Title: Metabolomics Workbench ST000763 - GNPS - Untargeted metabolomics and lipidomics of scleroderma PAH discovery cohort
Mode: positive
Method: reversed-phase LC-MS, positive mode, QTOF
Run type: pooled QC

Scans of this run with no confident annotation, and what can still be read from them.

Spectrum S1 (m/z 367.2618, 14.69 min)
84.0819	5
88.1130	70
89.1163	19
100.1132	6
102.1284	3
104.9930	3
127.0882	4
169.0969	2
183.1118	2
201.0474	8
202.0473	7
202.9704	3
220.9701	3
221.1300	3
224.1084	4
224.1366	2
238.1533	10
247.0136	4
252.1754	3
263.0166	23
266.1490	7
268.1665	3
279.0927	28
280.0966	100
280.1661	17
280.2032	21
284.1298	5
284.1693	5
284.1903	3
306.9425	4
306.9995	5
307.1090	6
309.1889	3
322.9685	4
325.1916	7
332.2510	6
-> Small ions: 100.1132 C6H14N+, 88.1130 C5H14N+, 84.0819 C5H10N+. No confident formula. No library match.

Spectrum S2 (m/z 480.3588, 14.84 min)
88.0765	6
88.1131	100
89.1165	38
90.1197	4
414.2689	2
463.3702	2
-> Small ions: 88.1131 C5H14N+, 88.0765 C4H10NO+. No confident formula. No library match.

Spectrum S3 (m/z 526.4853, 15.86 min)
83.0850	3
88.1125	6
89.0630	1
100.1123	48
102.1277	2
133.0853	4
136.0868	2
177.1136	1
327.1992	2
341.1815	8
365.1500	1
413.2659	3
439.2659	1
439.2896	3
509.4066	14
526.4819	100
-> Small ions: 100.1123 C6H14N+, 88.1125 C5H14N+, 83.0850 C6H11+. Tentative formulas, best first: C32H64NO4+, score 0.42. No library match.

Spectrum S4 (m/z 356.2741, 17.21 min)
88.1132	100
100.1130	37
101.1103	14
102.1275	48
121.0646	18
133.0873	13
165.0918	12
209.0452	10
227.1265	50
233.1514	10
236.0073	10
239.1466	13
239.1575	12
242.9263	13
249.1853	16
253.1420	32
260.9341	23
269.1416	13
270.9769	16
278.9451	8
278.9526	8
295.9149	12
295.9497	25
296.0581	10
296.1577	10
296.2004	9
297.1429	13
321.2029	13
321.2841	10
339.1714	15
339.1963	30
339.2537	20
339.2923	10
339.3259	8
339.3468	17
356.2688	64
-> Small ions: 102.1275 C6H16N+, 100.1130 C6H14N+, 88.1132 C5H14N+. No confident formula. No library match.

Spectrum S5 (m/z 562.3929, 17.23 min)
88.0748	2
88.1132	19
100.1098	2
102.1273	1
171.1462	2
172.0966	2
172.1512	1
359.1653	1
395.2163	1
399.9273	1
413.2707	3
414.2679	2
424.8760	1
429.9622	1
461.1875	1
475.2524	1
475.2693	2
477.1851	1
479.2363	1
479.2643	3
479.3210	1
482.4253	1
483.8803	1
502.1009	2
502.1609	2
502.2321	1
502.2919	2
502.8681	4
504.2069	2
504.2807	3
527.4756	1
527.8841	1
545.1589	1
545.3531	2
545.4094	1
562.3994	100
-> Small ions: 102.1273 C6H16N+, 88.1132 C5H14N+, 88.0748 C4H10NO+. No confident formula. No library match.

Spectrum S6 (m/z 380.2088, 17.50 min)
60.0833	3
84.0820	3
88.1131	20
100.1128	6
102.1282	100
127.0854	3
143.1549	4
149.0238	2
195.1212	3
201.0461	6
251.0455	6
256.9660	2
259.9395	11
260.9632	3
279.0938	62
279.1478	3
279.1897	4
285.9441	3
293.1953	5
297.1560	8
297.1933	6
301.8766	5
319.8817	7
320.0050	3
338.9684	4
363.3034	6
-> Small ions: 102.1282 C6H16N+, 100.1128 C6H14N+, 88.1131 C5H14N+. No confident formula. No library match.

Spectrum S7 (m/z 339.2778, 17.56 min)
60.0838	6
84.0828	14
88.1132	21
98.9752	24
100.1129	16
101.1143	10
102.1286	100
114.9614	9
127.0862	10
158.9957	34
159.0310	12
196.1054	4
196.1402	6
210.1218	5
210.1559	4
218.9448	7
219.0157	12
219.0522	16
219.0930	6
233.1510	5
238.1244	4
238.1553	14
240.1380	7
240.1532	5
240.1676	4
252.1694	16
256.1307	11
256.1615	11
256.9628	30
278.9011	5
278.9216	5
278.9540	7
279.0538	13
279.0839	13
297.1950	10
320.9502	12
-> Small ions: 102.1286 C6H16N+, 100.1129 C6H14N+, 88.1132 C5H14N+. No confident formula. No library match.

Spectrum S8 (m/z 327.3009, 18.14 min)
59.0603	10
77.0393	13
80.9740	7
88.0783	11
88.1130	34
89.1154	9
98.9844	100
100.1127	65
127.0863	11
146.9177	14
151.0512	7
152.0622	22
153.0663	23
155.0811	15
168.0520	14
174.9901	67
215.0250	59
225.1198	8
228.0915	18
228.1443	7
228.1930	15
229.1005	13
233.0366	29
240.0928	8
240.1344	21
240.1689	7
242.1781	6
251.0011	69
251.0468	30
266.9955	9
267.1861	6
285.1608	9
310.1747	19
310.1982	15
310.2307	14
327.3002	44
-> Small ions: 100.1127 C6H14N+, 88.1130 C5H14N+, 77.0393 C6H5+, 59.0603 C2H7N2+. No confident formula. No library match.
